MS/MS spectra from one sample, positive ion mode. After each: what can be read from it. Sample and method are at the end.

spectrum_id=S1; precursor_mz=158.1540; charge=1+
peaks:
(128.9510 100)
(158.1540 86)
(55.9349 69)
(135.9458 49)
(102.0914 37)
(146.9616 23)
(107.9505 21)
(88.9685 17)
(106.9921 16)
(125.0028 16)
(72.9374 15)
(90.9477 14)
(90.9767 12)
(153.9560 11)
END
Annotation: Composition C9H20NO+; not identified further. This scan alone may not settle the call. Much of the strong signal is not assigned to this ion. RT 4.1 min.

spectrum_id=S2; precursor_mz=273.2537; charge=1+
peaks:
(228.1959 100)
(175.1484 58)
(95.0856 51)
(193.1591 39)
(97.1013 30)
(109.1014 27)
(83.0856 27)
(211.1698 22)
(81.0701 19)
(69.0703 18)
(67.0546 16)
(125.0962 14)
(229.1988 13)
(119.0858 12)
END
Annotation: Best ion formula, uncertain: C15H33N2O2+. This spectrum alone may not be enough to confirm it. Confidence 0.75. RT 4.1 min.
Assigned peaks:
m/z 67.0546 C5H7+
m/z 69.0703 C5H9+
m/z 81.0701 C6H9+
m/z 83.0856 C6H11+
m/z 95.0856 C7H11+
m/z 97.1013 C7H13+
m/z 109.1014 C8H13+
m/z 119.0858 C9H11+
m/z 125.0962 C8H13O+
m/z 228.1959 C13H26NO2+ loss of C2H7N

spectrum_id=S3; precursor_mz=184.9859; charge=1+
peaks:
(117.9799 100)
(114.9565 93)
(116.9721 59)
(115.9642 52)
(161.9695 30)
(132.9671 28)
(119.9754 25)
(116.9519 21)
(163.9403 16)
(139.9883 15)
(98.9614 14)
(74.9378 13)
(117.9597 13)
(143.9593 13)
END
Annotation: Reads as inorganic or metal-containing ion. Confidence 0.80. RT 4.1 min.

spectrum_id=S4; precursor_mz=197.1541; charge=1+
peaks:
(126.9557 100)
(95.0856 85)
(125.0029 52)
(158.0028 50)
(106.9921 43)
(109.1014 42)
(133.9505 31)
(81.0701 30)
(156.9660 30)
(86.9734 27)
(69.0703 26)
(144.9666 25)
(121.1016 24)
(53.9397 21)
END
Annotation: Best ion formula, uncertain: C12H21O2+. Much of the strong signal is not assigned to this ion. RT 4.1 min.

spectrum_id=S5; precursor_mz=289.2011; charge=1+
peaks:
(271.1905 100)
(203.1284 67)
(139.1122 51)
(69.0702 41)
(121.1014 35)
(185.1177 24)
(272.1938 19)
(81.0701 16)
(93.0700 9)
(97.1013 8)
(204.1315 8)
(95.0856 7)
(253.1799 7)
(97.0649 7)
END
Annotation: Tentatively neopentyl glycol sebacate, CC(C)(CO)COC(=O)CCCCCCCCC(=O)O (C15H28O5, [M+H]+). Confidence 0.51. RT 4.1 min.
Ranked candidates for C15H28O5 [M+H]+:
neopentyl glycol sebacate, CC(C)(CO)COC(=O)CCCCCCCCC(=O)O, p=0.51
10-(5-hydroxypentoxy)-10-oxodecanoic acid, O=C(O)CCCCCCCCC(=O)OCCCCCO, p=0.04
10-(4-hydroxypentoxy)-10-oxodecanoic acid, CC(O)CCCOC(=O)CCCCCCCCC(=O)O, p=0.04
none of these, p=0.41
Assigned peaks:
m/z 69.0702 C5H9+
m/z 81.0701 C6H9+
m/z 93.0700 C7H9+
m/z 95.0856 C7H11+
m/z 97.0649 C6H9O+
m/z 97.1013 C7H13+
m/z 121.1014 C9H13+
m/z 139.1122 C9H15O+
m/z 185.1177 C10H17O3+
m/z 203.1284 C10H19O4+ loss of C5H10O
m/z 253.1799 C15H25O3+ loss of 2 H2O
m/z 271.1905 C15H27O4+ loss of H2O

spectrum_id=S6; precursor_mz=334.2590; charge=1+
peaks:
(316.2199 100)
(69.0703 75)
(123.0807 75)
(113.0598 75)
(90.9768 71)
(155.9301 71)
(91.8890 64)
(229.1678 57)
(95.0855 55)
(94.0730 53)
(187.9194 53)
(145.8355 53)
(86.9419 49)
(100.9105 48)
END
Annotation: Best ion formula, uncertain: C17H36NO5+. This scan alone may not settle the call. Much of the strong signal is not assigned to this ion. RT 4.2 min.

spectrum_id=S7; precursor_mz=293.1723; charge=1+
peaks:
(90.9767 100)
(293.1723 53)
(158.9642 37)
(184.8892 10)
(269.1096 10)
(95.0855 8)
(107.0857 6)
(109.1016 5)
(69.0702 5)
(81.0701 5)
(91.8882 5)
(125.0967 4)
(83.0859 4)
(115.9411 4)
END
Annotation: Composition C15H26NaO4+; not identified further. This ion alone may not settle the call. Much of the strong signal is not assigned to this ion. RT 4.2 min.

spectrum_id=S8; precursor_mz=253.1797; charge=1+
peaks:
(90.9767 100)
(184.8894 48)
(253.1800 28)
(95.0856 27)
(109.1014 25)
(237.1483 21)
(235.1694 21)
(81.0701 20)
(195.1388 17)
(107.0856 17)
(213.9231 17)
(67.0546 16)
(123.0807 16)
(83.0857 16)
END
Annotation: Best ion formula, uncertain: C15H25O3+. Confidence 0.89. RT 4.2 min.
Assigned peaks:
m/z 67.0546 C5H7+
m/z 81.0701 C6H9+
m/z 83.0857 C6H11+
m/z 95.0856 C7H11+
m/z 107.0856 C8H11+
m/z 109.1014 C8H13+
m/z 123.0807 C8H11O+
m/z 195.1388 C12H19O2+ loss of C3H6O
m/z 235.1694 C15H23O2+ loss of H2O
m/z 237.1483 C14H21O3+ loss of CH4
m/z 253.1800 precursor

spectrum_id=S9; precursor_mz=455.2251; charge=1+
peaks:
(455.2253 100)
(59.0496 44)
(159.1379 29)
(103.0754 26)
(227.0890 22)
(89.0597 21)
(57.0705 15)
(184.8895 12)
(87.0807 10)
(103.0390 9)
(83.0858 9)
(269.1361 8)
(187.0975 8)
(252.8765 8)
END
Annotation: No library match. No confident formula. Small ions: 159.1379 C9H19O2+, 103.0754 C5H11O2+, 103.0390 C4H7O3+, 89.0597 C4H9O2+, 87.0807 C5H11O+, 83.0858 C6H11+, 59.0496 C3H7O+. RT 4.2 min.

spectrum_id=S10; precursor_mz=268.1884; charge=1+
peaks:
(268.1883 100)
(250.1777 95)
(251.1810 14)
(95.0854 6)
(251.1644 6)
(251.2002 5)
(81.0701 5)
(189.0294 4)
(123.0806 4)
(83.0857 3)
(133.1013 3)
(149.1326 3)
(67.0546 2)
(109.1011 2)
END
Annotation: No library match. Ranked ion formulas (unconfirmed): C13H27NNaO3+ (score 0.23, explains 67%). Mass differences fit H2O to 250.1777. RT 4.2 min.

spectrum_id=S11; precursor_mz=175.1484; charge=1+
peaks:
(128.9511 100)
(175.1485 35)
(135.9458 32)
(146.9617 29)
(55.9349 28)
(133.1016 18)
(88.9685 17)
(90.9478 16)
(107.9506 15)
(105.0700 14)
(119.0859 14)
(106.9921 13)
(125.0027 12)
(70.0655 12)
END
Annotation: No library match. No confident formula. Mass differences fit C3H6 to 133.1016, C4H8 to 119.0859. Small ions: 133.1016 C10H13+, 119.0859 C9H11+, 105.0700 C8H9+. RT 4.2 min.

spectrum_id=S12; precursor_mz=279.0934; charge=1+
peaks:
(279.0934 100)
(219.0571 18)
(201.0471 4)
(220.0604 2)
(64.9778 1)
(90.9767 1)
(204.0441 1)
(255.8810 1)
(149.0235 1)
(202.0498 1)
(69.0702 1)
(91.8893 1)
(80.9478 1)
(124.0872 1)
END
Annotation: Best ion formula, uncertain: C18H16OP+. RT 4.2 min.

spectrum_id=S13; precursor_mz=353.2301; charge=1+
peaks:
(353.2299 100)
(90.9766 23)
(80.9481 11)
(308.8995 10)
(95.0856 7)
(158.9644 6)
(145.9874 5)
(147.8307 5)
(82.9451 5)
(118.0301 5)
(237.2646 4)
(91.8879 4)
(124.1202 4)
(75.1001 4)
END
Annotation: Composition C18H34NaO5+; not identified further. This scan alone may not settle the call. RT 4.2 min.

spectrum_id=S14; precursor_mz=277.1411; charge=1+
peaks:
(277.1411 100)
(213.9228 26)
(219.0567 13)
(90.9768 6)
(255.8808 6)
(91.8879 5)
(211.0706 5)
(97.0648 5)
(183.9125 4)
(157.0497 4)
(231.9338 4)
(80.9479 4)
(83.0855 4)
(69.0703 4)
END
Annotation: Composition C14H22NaO4+; not identified further. This ion alone may not settle the call. RT 4.2 min.

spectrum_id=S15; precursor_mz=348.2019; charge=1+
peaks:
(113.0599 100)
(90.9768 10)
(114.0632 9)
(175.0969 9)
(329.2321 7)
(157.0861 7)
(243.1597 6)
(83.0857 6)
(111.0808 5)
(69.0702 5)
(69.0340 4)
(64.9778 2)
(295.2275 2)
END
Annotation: C16H30NO7+; most likely C16H26O7 as [M+NH4]+. No structure assigned. Confidence 0.81. RT 4.3 min.
Ranked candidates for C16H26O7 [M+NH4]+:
Tetraethylene glycol dimethacrylate, C=C(C)C(=O)OCCOCCOCCOCCOC(=O)C(=C)C, p=0.51
none of these, p=0.49
Assigned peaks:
m/z 69.0702 C5H9+
m/z 83.0857 C6H11+
m/z 111.0808 C7H11O+
m/z 113.0599 C6H9O2+
m/z 157.0861 C8H13O3+
m/z 175.0969 C8H15O4+
m/z 243.1597 C13H23O4+

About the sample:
Source: Homo sapiens
Acquired on: Q Exactive
Study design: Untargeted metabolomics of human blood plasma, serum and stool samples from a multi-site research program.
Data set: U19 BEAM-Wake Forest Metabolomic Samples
